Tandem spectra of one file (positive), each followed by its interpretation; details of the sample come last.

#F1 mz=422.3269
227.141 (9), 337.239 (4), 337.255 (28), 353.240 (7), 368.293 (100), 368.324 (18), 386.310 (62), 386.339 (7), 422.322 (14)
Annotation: Tentative composition C25H44NO4+. Likely class: Steroids and steroid derivatives. Estimated probability 0.76. Retention time: 17.0 min.
Fragment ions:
422.322: C25H44NO4+ precursor
386.310: C25H40NO2+ loss of 2 H2O
368.293: C25H38NO+ loss of 3 H2O
337.255: C24H33O+ loss of CH11NO3
337.239: C20H33O4+ loss of C5H11N
227.141: C16H19O+ loss of C9H25NO3

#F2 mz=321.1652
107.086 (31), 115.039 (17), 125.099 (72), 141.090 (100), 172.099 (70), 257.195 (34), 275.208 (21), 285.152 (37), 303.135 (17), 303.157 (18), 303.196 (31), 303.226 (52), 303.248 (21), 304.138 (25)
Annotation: Neutral losses: NH3 to 304.138, H2O to 303.157. Small ions: 107.086 C8H11+. Retention time: 17.1 min.

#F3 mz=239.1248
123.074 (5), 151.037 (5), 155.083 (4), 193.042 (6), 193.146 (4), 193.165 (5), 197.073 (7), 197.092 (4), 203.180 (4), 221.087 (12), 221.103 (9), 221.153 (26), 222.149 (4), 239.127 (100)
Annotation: The ion is C11H20NaO4+. Another ion of the same compound would help confirm this. Retention time: 17.1 min.

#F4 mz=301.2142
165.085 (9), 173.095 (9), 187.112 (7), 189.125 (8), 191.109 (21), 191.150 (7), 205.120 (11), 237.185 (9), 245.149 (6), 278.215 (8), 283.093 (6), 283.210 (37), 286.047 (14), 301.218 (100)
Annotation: Tentative composition C20H29O2+. A better scan would help confirm this. Retention time: 17.1 min.

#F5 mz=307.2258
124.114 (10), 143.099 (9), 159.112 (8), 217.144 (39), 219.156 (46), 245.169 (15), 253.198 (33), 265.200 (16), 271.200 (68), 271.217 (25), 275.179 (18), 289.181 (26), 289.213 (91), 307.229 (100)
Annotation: Tentative composition C19H31O3+. Retention time: 17.1 min.

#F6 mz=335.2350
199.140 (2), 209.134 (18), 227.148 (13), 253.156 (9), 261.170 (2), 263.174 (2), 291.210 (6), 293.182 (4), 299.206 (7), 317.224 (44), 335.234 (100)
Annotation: Tentative composition C24H31O+. Possibly formed in the source. Estimated probability 0.83. Retention time: 17.1 min.
Fragment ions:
335.234: C24H31O+ precursor
317.224: C24H29+ loss of H2O
291.210: C22H27+ loss of C2H4O
253.156: C18H21O+ loss of C6H10
209.134: C16H17+ loss of C8H14O

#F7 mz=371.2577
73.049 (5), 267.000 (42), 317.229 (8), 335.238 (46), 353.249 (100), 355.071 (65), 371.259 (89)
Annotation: [M+H-2H2O]+ of C24H38O5; probably 7-Ketodeoxycholic acid, CC(CCC(=O)O)C1CCC2C3C(=O)CC4CC(O)CCC4(C)C3CC(O)C12C or a near isomer. Likely class: Steroids and steroid derivatives. Estimated probability 0.73. Retention time: 17.1 min.
Fragment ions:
371.259: C24H35O3+ precursor
353.249: C24H33O2+ loss of H2O
335.238: C24H31O+ loss of 2 H2O
317.229: C24H29+ loss of 3 H2O
Candidates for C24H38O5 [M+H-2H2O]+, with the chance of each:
7-Ketodeoxycholic acid, CC(CCC(=O)O)C1CCC2C3C(=O)CC4CC(O)CCC4(C)C3CC(O)C12C 30%
none of these 70%

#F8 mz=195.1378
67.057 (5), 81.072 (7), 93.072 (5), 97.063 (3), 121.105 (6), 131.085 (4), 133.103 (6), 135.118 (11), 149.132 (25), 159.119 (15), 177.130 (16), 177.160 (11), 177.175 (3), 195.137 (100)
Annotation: The ion is C12H19O2+. A better scan would help confirm this. Retention time: 17.1 min.

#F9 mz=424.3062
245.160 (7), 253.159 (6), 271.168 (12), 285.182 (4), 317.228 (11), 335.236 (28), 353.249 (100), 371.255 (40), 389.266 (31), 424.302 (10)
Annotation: Tentatively 7-Ketodeoxycholic acid, CC(CCC(=O)O)C1CCC2C3C(=O)CC4CC(O)CCC4(C)C3CC(O)C12C (C24H38O5, [M+NH4]+). Estimated probability 0.63. Retention time: 17.1 min.
Fragment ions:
424.302: C24H42NO5+ precursor
389.266: C24H37O4+ loss of H2O + NH3
371.255: C24H35O3+ loss of 2 H2O + NH3
353.249: C24H33O2+ loss of H9NO3
335.236: C24H31O+ loss of H11NO4
Candidates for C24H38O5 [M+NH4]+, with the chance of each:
7-Ketodeoxycholic acid, CC(CCC(=O)O)C1CCC2C3C(=O)CC4CC(O)CCC4(C)C3CC(O)C12C 63%
none of these 37%

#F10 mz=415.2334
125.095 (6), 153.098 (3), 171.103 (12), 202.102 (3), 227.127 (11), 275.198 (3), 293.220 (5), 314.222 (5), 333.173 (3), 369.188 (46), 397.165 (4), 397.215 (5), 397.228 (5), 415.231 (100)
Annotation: Ranked ion formulas (unconfirmed): C22H31N4O4+, score 0.09. Retention time: 17.1 min.

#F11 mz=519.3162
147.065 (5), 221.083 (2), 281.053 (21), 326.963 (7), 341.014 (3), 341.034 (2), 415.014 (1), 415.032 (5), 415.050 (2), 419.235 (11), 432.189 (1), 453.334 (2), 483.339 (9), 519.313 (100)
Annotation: Likely siloxane background ion. Estimated probability 0.95. Retention time: 17.1 min.

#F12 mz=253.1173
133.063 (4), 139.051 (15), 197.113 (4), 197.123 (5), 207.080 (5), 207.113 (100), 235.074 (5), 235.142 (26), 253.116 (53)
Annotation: Tentative composition C12H17N2O4+. Estimated probability 0.69. Retention time: 17.1 min.
Fragment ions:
253.116: C12H17N2O4+ precursor
207.113: C11H15N2O2+ loss of CH2O2
139.051: C6H7N2O2+ loss of C6H10O2
133.063: C9H9O+ loss of C3H8N2O3

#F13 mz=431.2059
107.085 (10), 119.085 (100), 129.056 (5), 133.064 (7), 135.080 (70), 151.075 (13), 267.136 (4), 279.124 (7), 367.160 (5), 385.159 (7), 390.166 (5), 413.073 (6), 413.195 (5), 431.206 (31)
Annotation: Tentative composition C24H31O7+. Estimated probability 0.66. Retention time: 17.2 min.
Fragment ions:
431.206: C24H31O7+ precursor
413.195: C24H29O6+ loss of H2O
279.124: C15H19O5+ loss of C9H12O2
267.136: C18H19O2+ loss of C6H12O5
151.075: C9H11O2+
135.080: C9H11O+
133.064: C9H9O+
129.056: C6H9O3+
119.085: C9H11+
107.085: C8H11+

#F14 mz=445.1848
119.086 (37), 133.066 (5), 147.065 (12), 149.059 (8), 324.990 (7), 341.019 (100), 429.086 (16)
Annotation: Likely siloxane background ion. Estimated probability 0.95. Retention time: 17.2 min.

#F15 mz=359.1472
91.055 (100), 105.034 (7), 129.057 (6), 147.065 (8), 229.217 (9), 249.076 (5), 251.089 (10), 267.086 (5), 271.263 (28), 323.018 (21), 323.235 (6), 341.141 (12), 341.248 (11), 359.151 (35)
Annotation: Likely formula C20H22O6 ([M+H]+, ion C20H23O6+). Estimated probability 0.71. Retention time: 17.3 min.
Fragment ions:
359.151: C20H23O6+ precursor
341.141: C20H21O5+ loss of H2O
267.086: C13H15O6+ loss of C7H8
251.089: C13H15O5+ loss of C7H8O
249.076: C13H13O5+ loss of C7H10O
147.065: C6H11O4+
129.057: C6H9O3+
105.034: C7H5O+
91.055: C7H7+
Candidates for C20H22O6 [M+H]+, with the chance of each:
OCC(O)C1OC(c2ccccc2)OC2COC(c3ccccc3)OC21 29%
OCC1OC(c2ccccc2)OC2C(CO)OC(c3ccccc3)OC12 18%
OC1C(OCc2ccccc2)OC2COC(c3ccccc3)OC2C1O 9%
none of these 44%

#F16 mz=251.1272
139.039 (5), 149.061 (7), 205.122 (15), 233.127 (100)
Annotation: Likely formula C14H18O4 ([M+H]+, ion C14H19O4+). Some main peaks are unassigned, so the spectrum may be mixed. Retention time: 17.4 min.

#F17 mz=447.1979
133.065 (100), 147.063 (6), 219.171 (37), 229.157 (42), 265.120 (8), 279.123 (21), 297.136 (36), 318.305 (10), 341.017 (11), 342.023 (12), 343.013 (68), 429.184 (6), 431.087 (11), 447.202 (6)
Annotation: Tentative composition C24H31O8+. Estimated probability 0.51. Retention time: 17.4 min.
Fragment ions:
447.202: C24H31O8+ precursor
297.136: C15H21O6+ loss of C9H10O2
279.123: C15H19O5+ loss of C9H12O3
265.120: C18H17O2+ loss of C6H14O6
229.157: C16H21O+
133.065: C9H9O+

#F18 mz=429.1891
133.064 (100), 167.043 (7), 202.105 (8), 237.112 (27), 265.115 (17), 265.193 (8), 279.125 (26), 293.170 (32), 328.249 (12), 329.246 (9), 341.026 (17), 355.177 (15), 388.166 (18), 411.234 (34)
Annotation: Tentative composition C24H29O7+. A better scan would help confirm this. Estimated probability 0.80. Retention time: 17.4 min.
Fragment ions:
279.125: C15H19O5+ loss of C9H10O2
265.193: C20H25+ loss of C4H4O7
237.112: C13H17O4+ loss of C11H12O3
133.064: C9H9O+

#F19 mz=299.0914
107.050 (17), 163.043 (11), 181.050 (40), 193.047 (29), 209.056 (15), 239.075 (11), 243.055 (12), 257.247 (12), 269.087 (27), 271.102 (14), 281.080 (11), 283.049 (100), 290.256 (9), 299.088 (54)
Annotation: Tentative composition C17H15O5+. Some main peaks are unassigned, so the spectrum may be mixed. Retention time: 17.4 min.

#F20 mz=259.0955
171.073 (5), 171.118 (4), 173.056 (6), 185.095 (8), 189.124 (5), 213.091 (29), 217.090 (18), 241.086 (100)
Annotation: Likely formula C15H14O4 ([M+H]+, ion C15H15O4+). Estimated probability 0.89. Retention time: 17.5 min.
Fragment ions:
241.086: C15H13O3+ loss of H2O
213.091: C14H13O2+ loss of CH2O2
185.095: C13H13O+ loss of C2H2O3
171.118: C13H15+ loss of C2O4

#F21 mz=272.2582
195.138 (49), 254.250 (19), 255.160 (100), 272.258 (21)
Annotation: Tentative composition C16H34NO2+. Some main peaks are unassigned, so the spectrum may be mixed. Retention time: 17.5 min.

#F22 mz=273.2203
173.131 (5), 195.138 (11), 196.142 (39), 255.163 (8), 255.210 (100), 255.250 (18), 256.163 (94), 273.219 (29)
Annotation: The ion is C19H29O+. Retention time: 17.6 min.

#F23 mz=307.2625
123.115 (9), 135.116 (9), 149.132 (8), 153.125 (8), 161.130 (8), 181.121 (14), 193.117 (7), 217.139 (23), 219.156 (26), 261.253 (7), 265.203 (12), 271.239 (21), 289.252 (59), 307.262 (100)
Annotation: Tentative composition C20H35O2+. Retention time: 17.6 min.

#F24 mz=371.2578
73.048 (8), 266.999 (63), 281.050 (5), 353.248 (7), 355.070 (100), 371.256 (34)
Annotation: Tentative composition C24H35O3+. Some main peaks are unassigned, so the spectrum may be mixed. Retention time: 17.7 min.

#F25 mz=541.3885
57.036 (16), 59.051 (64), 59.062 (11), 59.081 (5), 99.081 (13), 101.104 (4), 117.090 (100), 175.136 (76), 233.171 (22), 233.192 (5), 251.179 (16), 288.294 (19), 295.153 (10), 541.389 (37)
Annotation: Likely PPG (9), CC(O)COC(C)COC(C)COC(C)COC(C)COC(C)COC(C)COC(C)COC(C)CO (C27H56O10, [M+H]+). Estimated probability 0.89. Retention time: 17.8 min.
Fragment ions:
541.389: C27H57O10+ precursor
295.153: C16H23O5+
251.179: C19H23+
233.192: C16H25O+
117.090: C6H13O2+
99.081: C6H11O+
59.051: C3H7O+
Candidates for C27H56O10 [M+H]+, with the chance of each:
PPG (9), CC(O)COC(C)COC(C)COC(C)COC(C)COC(C)COC(C)COC(C)COC(C)CO 89%
none of these 11%

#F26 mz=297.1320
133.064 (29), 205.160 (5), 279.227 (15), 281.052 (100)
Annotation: Likely siloxane background ion. Estimated probability 0.95. Retention time: 17.8 min.

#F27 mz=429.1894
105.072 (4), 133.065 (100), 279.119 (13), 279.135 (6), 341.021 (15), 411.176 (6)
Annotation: Tentative composition C24H29O7+. Estimated probability 0.83. Retention time: 17.8 min.
Fragment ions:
411.176: C24H27O6+ loss of H2O
279.135: C19H19O2+ loss of C5H10O5
279.119: C22H15+ loss of C2H14O7
133.065: C9H9O+
105.072: C8H9+

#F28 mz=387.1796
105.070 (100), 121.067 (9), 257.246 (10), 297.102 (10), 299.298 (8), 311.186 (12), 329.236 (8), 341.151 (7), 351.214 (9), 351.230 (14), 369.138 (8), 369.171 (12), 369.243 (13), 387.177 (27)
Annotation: Tentatively Cc1ccc(C2OC3COC(c4ccc(C)cc4)OC3C(C(O)CO)O2)cc1 (C22H26O6, [M+H]+). Estimated probability 0.62. Retention time: 17.9 min.
Fragment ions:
387.177: C22H27O6+ precursor
369.171: C22H25O5+ loss of H2O
105.070: C8H9+
Candidates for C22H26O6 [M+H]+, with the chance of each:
Cc1ccc(C2OC3COC(c4ccc(C)cc4)OC3C(C(O)CO)O2)cc1 62%
none of these 38%

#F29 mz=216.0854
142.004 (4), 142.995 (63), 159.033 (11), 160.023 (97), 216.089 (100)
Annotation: Neutral losses: C4H8 to 160.023. Ranked ion formulas (unconfirmed): C13H14NS+, score 0.45. Retention time: 17.9 min.

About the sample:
MS platform: TripleTOF 5600
Run type: medium control
Material: culture medium
Method: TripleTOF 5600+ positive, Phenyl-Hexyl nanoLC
Treatment: 1 M NaCl (optimal)
Dataset: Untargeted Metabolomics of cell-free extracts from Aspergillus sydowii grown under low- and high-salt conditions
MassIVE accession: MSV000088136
